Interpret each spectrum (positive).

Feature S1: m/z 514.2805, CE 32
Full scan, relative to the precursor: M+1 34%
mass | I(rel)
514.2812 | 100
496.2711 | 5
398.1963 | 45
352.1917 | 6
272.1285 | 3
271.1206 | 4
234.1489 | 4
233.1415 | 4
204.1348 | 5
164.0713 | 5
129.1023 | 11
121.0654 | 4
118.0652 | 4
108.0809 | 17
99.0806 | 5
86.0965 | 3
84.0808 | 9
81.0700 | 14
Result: Best ion formula, uncertain: C29H40NO7+. RT = 8.1 min.
Peaks:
- 81.0700 C6H9+
- 84.0808 C5H10N+
- 86.0965 C5H12N+
- 99.0806 C6H11O+
- 108.0809 C7H10N+
- 118.0652 C8H8N+
- 121.0654 C8H9O+
- 164.0713 C9H10NO2+
- 234.1489 C14H20NO2+
- 272.1285 C16H18NO3+
- 352.1917 C22H26NO3+
- 398.1963 C23H28NO5+
- 496.2711 C29H38NO6+ loss of H2O
- 514.2812 precursor

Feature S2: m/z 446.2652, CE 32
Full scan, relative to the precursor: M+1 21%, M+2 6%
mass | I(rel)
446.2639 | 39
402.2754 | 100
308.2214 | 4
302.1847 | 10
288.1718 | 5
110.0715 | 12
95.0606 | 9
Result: Best ion formula, uncertain: C24H36N3O5+. RT = 8.1 min.
Peaks:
- 95.0606 C5H7N2+
- 110.0715 C5H8N3+
- 288.1718 C16H22N3O2+
- 308.2214 C18H30NO3+
- 402.2754 C23H36N3O3+ loss of CO2
- 446.2639 precursor

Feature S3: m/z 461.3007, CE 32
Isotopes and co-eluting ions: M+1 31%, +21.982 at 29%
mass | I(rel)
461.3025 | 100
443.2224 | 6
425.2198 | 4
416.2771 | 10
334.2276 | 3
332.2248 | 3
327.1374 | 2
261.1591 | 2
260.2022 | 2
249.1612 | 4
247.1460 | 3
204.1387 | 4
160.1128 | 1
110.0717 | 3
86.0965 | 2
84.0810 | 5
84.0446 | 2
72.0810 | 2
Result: Best ion formula, uncertain: C26H41N2O5+. This scan alone may not settle the call. RT = 8.1 min

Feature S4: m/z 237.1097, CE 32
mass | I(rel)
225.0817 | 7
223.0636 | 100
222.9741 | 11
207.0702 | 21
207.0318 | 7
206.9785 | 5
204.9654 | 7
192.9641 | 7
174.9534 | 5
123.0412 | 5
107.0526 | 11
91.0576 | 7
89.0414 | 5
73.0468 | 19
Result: Likely siloxane background ion. The spectrum may be mixed. RT = 8.1 min

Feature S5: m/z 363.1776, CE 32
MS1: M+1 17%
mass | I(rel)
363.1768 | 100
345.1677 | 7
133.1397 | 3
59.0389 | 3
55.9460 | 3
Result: Best ion formula, uncertain: C18H28NaO6+. RT = 8.1 min

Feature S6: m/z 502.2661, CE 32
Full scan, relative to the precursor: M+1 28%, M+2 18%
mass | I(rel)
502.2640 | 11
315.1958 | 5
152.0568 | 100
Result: Best ion formula, uncertain: C25H36N5O6+. RT = 8.2 min.
Peaks:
- 152.0568 C5H6N5O+
- 315.1958 C20H27O3+
- 502.2640 precursor
Possible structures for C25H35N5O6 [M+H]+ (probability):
- O=C(CCCC=CCC1C(=O)CC(O)C1C=CC(O)CCCCCO)Nc1nc2[nH]cnc2c(=O)[nH]1 (in silico), p=0.12
- not listed, p=0.88

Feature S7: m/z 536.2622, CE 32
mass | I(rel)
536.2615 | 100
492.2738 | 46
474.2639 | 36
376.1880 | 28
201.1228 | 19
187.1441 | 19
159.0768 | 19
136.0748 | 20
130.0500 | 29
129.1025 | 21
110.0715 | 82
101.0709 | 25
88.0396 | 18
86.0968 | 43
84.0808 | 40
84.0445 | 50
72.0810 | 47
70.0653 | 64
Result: Best ion formula, uncertain: C29H39NNaO7+. Another ion of the same compound would help confirm this. The spectrum may be mixed. RT = 8.2 min.
Peaks:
- 70.0653 C4H8N+
- 72.0810 C4H10N+
- 84.0445 C4H6NO+
- 84.0808 C5H10N+
- 86.0968 C5H12N+
- 88.0396 C3H6NO2+
- 130.0500 C5H8NO3+
- 376.1880 C22H27NNaO3+
- 492.2738 C28H39NNaO5+ loss of CO2
- 536.2615 precursor

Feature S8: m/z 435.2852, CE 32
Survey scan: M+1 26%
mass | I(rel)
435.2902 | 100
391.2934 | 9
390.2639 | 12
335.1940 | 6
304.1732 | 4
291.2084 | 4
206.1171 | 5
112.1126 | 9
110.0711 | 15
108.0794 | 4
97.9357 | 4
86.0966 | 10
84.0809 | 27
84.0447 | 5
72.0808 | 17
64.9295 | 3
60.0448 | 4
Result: Neutral losses: CH3NO to 390.2639. Low-mass fragments fit 112.1126 C7H14N+, 110.0711 C5H8N3+, 86.0966 C5H12N+, 84.0809 C5H10N+, 84.0447 C4H6NO+, 72.0808 C4H10N+, 60.0448 C2H6NO+. Commonly read as 110.0711 (histidine immonium), 86.0966 (leucine or isoleucine immonium), 84.0809 (lysine or pipecolate immonium), though other structures fit. Formula: undetermined. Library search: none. RT = 8.2 min

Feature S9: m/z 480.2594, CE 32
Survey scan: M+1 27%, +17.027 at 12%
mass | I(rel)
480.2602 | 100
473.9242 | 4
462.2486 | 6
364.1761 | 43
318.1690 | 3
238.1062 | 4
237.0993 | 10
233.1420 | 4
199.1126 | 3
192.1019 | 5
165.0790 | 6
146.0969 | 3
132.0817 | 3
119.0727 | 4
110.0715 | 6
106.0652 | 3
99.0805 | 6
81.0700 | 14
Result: Best ion formula, uncertain: C25H38NO8+. This scan alone may not settle the call. RT = 8.2 min.
Peaks:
- 81.0700 C6H9+
- 99.0805 C6H11O+
- 106.0652 C7H8N+
- 132.0817 C9H10N+
- 146.0969 C10H12N+
- 165.0790 C9H11NO2+•
- 192.1019 C11H14NO2+
- 199.1126 C14H15O+
- 233.1420 C14H19NO2+•
- 237.0993 C12H15NO4+•
- 364.1761 C19H26NO6+
- 462.2486 C25H36NO7+ loss of H2O
- 480.2602 precursor

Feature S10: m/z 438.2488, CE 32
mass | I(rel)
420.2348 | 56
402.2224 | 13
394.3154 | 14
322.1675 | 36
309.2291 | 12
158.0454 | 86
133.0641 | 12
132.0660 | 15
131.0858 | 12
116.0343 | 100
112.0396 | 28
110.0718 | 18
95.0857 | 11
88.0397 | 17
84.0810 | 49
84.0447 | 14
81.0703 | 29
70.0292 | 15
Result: Best ion formula, uncertain: C23H36NO7+. This scan alone may not settle the call. The spectrum may be mixed. RT = 8.2 min.
Peaks:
- 70.0292 C3H4NO+
- 81.0703 C6H9+
- 84.0447 C4H6NO+
- 84.0810 C5H10N+
- 88.0397 C3H6NO2+
- 95.0857 C7H11+
- 112.0396 C5H6NO2+
- 116.0343 C4H6NO3+
- 131.0858 C10H11+
- 132.0660 C5H10NO3+
- 133.0641 C9H9O+
- 158.0454 C6H8NO4+
- 309.2291 C18H31NO3+•

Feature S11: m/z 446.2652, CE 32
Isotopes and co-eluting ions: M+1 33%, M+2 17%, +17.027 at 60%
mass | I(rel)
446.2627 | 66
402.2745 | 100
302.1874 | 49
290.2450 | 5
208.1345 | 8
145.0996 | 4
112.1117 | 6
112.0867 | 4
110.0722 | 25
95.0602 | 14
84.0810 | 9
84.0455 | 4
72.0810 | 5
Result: Neutral losses: CO2 to 402.2745. Candidate ion formulas, none certain: C24H36N3O5+, score 0.67. Top candidate: [M+H]+ of C24H35N3O5. Assuming C24H36N3O5+: fragments: 402.2745 C23H36N3O3+, 302.1874 C17H24N3O2+, 112.1117 C7H14N+, 112.0867 C5H10N3+, 110.0722 C5H8N3+, 95.0602 C5H7N2+, 84.0810 C5H10N+, 84.0455 C4H6NO+, 72.0810 C4H10N+. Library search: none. RT = 8.2 min

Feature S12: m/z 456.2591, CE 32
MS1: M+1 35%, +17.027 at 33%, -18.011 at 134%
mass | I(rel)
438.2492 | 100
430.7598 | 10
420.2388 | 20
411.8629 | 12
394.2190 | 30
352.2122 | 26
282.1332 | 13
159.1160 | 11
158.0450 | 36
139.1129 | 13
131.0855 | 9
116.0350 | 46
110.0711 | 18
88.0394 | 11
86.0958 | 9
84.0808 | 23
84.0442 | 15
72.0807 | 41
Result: Best ion formula, uncertain: C23H38NO8+. RT = 8.2 min.
Peaks:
- 72.0807 C4H10N+
- 84.0442 C4H6NO+
- 84.0808 C5H10N+
- 86.0958 C5H12N+
- 88.0394 C3H6NO2+
- 116.0350 C4H6NO3+
- 131.0855 C10H11+
- 158.0450 C6H8NO4+
- 159.1160 C12H15+
- 282.1332 C14H20NO5+
- 352.2122 C19H30NO5+
- 420.2388 C23H34NO6+ loss of 2 H2O
- 438.2492 C23H36NO7+ loss of H2O
Possible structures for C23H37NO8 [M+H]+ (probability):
- CCN1CC2(COC)C(O)CC(O)C34C5CC6C(OC)CC(O)(C5C6O)C(O)(C(O)C23)C14, p=0.24
- not listed, p=0.76

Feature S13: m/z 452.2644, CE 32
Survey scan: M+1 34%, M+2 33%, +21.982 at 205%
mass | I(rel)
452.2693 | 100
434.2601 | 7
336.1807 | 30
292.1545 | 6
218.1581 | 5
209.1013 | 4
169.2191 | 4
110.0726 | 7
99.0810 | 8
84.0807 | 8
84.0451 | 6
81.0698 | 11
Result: Candidate ion formulas, none certain: C24H38NO7+, score 0.54. Assuming C24H38NO7+: main product ions: 336.1807 C18H26NO5+, 292.1545 C16H22NO4+, 209.1013 C8H17O6+, 99.0810 C6H11O+, 81.0698 C6H9+. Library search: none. RT = 8.2 min

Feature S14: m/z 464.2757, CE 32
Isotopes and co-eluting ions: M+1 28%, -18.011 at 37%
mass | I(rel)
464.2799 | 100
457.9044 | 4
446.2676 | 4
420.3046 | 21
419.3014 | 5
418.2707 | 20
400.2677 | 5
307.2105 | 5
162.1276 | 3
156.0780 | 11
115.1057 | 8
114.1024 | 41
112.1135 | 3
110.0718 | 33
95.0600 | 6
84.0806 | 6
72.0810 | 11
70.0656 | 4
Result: Neutral losses: CH2O2 to 418.2707. Low-mass fragments fit 162.1276 C11H16N+, 114.1024 C5H12N3+, 110.0718 C5H8N3+, 95.0600 C5H7N2+, 84.0806 C5H10N+, 72.0810 C4H10N+, 70.0656 C4H8N+. Commonly read as 110.0718 (histidine immonium), though other structures fit. Formula: undetermined. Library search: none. RT = 8.2 min

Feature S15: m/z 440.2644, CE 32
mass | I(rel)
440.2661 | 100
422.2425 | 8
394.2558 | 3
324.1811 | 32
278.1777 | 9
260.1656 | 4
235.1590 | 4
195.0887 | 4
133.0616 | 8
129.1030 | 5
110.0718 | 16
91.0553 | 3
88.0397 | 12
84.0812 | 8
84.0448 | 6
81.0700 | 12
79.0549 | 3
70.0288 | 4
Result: Low-mass fragments fit 110.0718 C5H8N3+, 88.0397 C3H6NO2+, 84.0812 C5H10N+, 84.0448 C4H6NO+, 81.0700 C6H9+, 79.0549 C6H7+, 70.0288 C3H4NO+. Commonly read as 110.0718 (histidine immonium), 84.0812 (lysine or pipecolate immonium), 84.0448 (glutamate or glutamine fragment), though other structures fit. Formula: undetermined. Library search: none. The spectrum may be mixed. RT = 8.2 min

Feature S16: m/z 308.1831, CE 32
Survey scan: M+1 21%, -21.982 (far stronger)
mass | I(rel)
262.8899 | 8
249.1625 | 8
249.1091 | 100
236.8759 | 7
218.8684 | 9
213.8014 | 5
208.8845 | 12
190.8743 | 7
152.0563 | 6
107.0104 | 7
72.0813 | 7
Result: Best ion formula, uncertain: C15H27NNaO4+. RT = 8.2 min.
Peaks:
- 72.0813 C4H10N+
- 107.0104 C4H4NaO2+
- 249.1091 C12H18NaO4+ loss of C3H9N

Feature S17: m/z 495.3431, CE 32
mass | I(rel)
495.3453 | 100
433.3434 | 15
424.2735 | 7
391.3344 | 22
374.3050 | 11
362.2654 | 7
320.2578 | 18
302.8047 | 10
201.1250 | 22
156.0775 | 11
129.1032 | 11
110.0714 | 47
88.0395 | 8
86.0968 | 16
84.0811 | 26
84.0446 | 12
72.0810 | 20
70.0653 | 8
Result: Low-mass fragments fit 110.0714 C5H8N3+, 88.0395 C3H6NO2+, 86.0968 C5H12N+, 84.0811 C5H10N+, 84.0446 C4H6NO+, 72.0810 C4H10N+, 70.0653 C4H8N+. Commonly read as 110.0714 (histidine immonium), 86.0968 (leucine or isoleucine immonium), 84.0811 (lysine or pipecolate immonium), though other structures fit. Formula: undetermined. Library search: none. The spectrum may be mixed. RT = 8.2 min

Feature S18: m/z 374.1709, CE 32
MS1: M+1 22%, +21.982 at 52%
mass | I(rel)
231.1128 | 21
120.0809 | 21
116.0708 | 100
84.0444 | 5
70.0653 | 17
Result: Tentatively O=C1CCC(C(=O)NC(Cc2ccccc2)C(=O)N2CCCC2C(=O)O)N1 or a related isomer (C19H23N3O5, [M+H]+). RT = 8.2 min.
Peaks:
- 70.0653 C4H8N+
- 84.0444 C4H6NO+
- 116.0708 C5H10NO2+
- 120.0809 C8H10N+
- 231.1128 C13H15N2O2+
Possible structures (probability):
- O=C1CCC(C(=O)NC(Cc2ccccc2)C(=O)N2CCCC2C(=O)O)N1 as [M+H]+, p=0.62
- Glu-Phe-Pro, NC(CCC(=O)O)C(=O)NC(Cc1ccccc1)C(=O)N1CCCC1C(=O)O as [M+H-H2O]+, p=0.08
- not listed, p=0.30

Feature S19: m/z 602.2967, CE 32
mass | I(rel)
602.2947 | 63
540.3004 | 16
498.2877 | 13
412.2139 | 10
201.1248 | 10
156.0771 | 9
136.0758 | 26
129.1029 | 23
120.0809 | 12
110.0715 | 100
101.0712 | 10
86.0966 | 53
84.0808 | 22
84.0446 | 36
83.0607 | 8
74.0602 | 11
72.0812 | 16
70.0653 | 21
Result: Low-mass fragments fit 156.0771 C6H10N3O2+, 136.0758 C8H10NO+, 129.1029 C6H13N2O+, 120.0809 C8H10N+, 110.0715 C5H8N3+, 101.0712 C4H9N2O+, 86.0966 C5H12N+, 84.0808 C5H10N+, 84.0446 C4H6NO+, 83.0607 C4H7N2+, 74.0602 C3H8NO+, 72.0812 C4H10N+, 70.0653 C4H8N+. Commonly read as 136.0758 (tyrosine immonium), 110.0715 (histidine immonium), 86.0966 (leucine or isoleucine immonium), though other structures fit. Formula: undetermined. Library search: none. The spectrum may be mixed. RT = 8.2 min

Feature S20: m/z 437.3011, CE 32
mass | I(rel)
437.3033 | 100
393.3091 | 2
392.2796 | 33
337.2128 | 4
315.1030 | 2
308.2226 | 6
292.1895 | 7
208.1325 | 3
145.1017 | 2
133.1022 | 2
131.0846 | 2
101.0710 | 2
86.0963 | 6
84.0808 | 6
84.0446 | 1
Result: Best ion formula, uncertain: C24H41N2O5+. This scan alone may not settle the call. The spectrum may be mixed. RT = 8.3 min.
Peaks:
- 84.0446 C4H6NO+
- 84.0808 C5H10N+
- 86.0963 C5H12N+
- 101.0710 C4H9N2O+
- 133.1022 C10H13+
- 145.1017 C11H13+
- 208.1325 C12H18NO2+
- 308.2226 C18H30NO3+
- 337.2128 C18H29N2O4+
- 392.2796 C23H38NO4+ loss of CH3NO
- 437.3033 precursor

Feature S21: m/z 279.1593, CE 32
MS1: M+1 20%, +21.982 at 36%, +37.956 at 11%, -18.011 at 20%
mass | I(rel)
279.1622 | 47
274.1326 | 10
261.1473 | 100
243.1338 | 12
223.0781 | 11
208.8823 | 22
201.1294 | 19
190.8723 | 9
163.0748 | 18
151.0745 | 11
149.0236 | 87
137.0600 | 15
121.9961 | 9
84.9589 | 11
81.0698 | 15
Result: Ion formula C16H23O4+; adduct and structure open. RT = 8.3 min

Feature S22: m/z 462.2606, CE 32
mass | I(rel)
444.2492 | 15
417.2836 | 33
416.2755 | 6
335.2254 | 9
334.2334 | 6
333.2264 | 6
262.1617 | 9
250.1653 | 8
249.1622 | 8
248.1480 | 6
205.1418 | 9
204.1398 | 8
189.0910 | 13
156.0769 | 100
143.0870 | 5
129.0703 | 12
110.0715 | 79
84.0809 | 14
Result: Best ion formula, uncertain: C24H36N3O6+. This scan alone may not settle the call. The spectrum may be mixed. RT = 8.3 min.
Peaks:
- 84.0809 C5H10N+
- 110.0715 C5H8N3+
- 129.0703 C10H9+
- 156.0769 C6H10N3O2+
- 189.0910 C12H13O2+
- 250.1653 C11H24NO5+
- 444.2492 C24H34N3O5+ loss of H2O

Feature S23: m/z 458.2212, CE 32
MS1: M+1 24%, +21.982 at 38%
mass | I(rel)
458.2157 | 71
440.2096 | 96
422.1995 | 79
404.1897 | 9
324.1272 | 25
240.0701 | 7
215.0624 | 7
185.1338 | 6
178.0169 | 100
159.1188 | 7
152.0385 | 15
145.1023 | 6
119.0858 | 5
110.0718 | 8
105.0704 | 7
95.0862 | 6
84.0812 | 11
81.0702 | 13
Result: Neutral losses: 2 H2O to 422.1995. Low-mass fragments fit 119.0858 C9H11+, 110.0718 C5H8N3+, 105.0704 C8H9+, 95.0862 C7H11+, 84.0812 C5H10N+, 81.0702 C6H9+. Formula: undetermined. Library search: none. RT = 8.3 min

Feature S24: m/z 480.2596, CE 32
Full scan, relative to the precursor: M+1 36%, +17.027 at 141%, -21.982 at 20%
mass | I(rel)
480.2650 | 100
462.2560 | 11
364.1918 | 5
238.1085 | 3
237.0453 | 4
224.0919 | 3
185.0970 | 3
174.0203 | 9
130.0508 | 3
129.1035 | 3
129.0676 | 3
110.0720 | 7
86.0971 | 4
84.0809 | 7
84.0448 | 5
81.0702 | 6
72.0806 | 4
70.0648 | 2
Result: Low-mass fragments fit 86.0971 C5H12N+, 84.0809 C5H10N+, 84.0448 C4H6NO+, 81.0702 C6H9+, 72.0806 C4H10N+, 70.0648 C4H8N+. Commonly read as 86.0971 (leucine or isoleucine immonium), 84.0809 (lysine or pipecolate immonium), 84.0448 (glutamate or glutamine fragment), though other structures fit. Formula: undetermined. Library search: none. RT = 8.3 min

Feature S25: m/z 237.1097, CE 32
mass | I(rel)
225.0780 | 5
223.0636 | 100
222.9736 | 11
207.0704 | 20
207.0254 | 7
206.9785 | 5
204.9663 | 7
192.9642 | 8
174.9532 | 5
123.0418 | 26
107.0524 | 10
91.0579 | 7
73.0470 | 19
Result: Likely siloxane background ion. The spectrum may be mixed. RT = 8.3 min

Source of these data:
Source: Homo sapiens
MS platform: Thermo Q Exactive HF-X Orbitrap
Preparation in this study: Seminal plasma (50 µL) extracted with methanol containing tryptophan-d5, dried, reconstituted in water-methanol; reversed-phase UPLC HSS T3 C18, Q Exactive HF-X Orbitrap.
Sample metadata: birth outcome: Live birth; material: seminal plasma; clinical group: low semen quality; chromatography: Reversed phase; Acquity UPLC HSS T3 C18 (100 x 2.1mm, 1.8um); seminal quality: LSQ
Data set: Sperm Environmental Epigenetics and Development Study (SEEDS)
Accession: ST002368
